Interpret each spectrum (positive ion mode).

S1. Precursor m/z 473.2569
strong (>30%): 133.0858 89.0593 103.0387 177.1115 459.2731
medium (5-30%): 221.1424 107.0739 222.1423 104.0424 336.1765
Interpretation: Tentative composition C20H41O12+. RT = 1.1 min.
Peaks:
89.0593 C4H9O2+
103.0387 C4H7O3+
133.0858 C6H13O3+
177.1115 C8H17O4+

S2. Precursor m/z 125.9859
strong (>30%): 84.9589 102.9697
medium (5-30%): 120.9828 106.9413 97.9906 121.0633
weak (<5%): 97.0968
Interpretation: Reads as calcium adduct ion (CaC3H4NO2+). RT = 2.1 min

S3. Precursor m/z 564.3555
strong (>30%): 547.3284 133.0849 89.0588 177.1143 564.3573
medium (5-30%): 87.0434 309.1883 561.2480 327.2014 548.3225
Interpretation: The ion is C24H54NO13+. A better scan would help confirm this. RT = 2.2 min.
Peaks:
87.0434 C4H7O2+
89.0588 C4H9O2+
133.0849 C6H13O3+
177.1143 C11H15NO+•
309.1883 C14H29O7+
327.2014 C14H31O8+
547.3284 C24H51O13+
564.3573 precursor

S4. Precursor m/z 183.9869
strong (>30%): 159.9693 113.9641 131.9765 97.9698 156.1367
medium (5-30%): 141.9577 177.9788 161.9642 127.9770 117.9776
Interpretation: Likely inorganic or metal-containing ion. RT = 2.3 min

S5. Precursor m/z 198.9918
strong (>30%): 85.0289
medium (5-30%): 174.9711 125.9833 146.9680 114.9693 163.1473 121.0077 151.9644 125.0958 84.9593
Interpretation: Likely inorganic or metal-containing ion. RT = 2.3 min

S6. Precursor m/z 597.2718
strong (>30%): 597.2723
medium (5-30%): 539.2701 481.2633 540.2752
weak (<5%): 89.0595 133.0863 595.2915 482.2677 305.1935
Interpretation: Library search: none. No formula scored well. Small ions: 133.0863 C6H13O3+, 89.0595 C4H9O2+. Often a marker: 89.0595 (polyethylene glycol unit); isomers are possible. RT = 2.4 min

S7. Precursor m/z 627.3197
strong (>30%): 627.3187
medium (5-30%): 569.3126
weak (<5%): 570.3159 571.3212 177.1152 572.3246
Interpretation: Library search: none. No formula scored well. RT = 2.4 min

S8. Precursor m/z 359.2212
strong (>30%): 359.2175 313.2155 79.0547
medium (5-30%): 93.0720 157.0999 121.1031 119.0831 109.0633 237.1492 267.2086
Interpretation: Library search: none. No formula scored well. Losses from the precursor: CH2O2 to 313.2155. Small ions: 157.0999 C12H13+, 79.0547 C6H7+. RT = 3.2 min

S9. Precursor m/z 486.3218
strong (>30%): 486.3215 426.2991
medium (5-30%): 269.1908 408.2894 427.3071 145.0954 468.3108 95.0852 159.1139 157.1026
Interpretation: The ion is C29H44NO5+. RT = 3.2 min

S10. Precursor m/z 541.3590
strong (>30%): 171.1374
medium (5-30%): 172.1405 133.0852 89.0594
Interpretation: Tentatively CCCCCCCC(=O)OCCOCCOCCOCCOCCOCCOCCOCCOCCO (C26H52O11, [M+H]+). Class: Fatty Acyls. RT = 3.5 min.
Peaks:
89.0594 C4H9O2+
133.0852 C6H13O3+
171.1374 C10H19O2+
Candidates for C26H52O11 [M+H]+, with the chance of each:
CCCCCCCC(=O)OCCOCCOCCOCCOCCOCCOCCOCCOCCO: 0.52
CCCCC(CC)C(=O)OCCOCCOCCOCCOCCOCCOCCOCCOCCO: 0.14
other: 0.34

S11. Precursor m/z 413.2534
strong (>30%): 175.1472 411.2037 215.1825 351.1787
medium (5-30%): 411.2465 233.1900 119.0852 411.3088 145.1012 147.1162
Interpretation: C22H37O7+; most likely C22H36O7 as [M+H]+. No structure assigned. RT = 3.7 min.
Peaks:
119.0852 C9H11+
145.1012 C11H13+
147.1162 C11H15+
175.1472 C13H19+
233.1900 C16H25O+
351.1787 C19H27O6+

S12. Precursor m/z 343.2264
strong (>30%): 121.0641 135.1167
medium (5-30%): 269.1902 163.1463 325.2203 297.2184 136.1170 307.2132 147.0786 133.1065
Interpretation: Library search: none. Formula candidates: C22H31O3+ 0.77. Assuming C22H31O3+: assigned ions: 269.1902 C19H25O+, 135.1167 C10H15+, 121.0641 C8H9O+. RT = 3.8 min

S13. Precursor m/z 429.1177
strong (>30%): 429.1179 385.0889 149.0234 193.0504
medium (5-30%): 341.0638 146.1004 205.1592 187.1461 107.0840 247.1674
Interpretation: Tentative composition C22H21O9+. RT = 3.8 min

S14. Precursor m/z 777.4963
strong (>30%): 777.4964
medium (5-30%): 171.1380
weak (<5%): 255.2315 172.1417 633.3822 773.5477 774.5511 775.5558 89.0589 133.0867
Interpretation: Tentative composition C38H74NaO14+. RT = 5.1 min.
Peaks:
89.0589 C4H9O2+
171.1380 C10H19O2+
255.2315 C16H31O2+
633.3822 C30H58NaO12+
777.4964 precursor
Candidates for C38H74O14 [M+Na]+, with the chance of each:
CCCCCCCC(=O)OCCOCCOCCOCCOCCOCCOCCOCCOCCOCCOCCOC(=O)CCCCCCC: 0.30
CCCCC(CC)C(=O)OCCOCCOCCOCCOCCOCCOCCOCCOCCOCCOCCOC(=O)C(CC)CCCC: 0.13
CCCCCCCC(=O)OCCOCCOCCOCCOCCOCCOCCOCCOCCOCCOCCOC(=O)C(CC)CCCC: 0.05
other: 0.52

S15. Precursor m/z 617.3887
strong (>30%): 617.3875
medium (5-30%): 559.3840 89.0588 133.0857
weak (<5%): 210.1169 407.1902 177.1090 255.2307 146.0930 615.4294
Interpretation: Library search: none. No formula scored well. Small ions: 133.0857 C6H13O3+, 89.0588 C4H9O2+. Often a marker: 133.0857 (polyethylene glycol unit), 89.0588 (polyethylene glycol unit); isomers are possible. RT = 5.2 min

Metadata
Organism: Homo sapiens
Mass spectrometer: maXis
Run details: method: maXis QTOF LC-MS; treatment: diet with fewer than 10 types of plants
Study: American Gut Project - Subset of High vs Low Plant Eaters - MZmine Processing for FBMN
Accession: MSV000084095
